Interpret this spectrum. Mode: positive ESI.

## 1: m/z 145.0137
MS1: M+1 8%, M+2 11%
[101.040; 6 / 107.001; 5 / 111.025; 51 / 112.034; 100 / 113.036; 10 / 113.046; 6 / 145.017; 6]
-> Ion formula probably C6H9S2+. This scan alone may not settle the call. Eluted at 23 s. CE 20.
Peak formulas, by exact mass: m/z 111.025 C6H7S+ | m/z 101.040 C5H9S+
Candidates for C6H8S2 [M+H]+, with the chance of each: 3-ethenyl-3,6-dihydrodithiine, C=CC1C=CCSS1 (0.09) | 3-ethenyl-3,4-dihydrodithiine, C=CC1CC=CSS1 (0.03) | something else (0.88)

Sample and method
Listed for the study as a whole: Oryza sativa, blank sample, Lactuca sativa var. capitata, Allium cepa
Instrument: Waters Xevo G2 Q-Tof
Run details: organism: Allium cepa; growth med: soil (promix and vermiculite); cultivar: Fresh red; tissue: leaf, stem
Study: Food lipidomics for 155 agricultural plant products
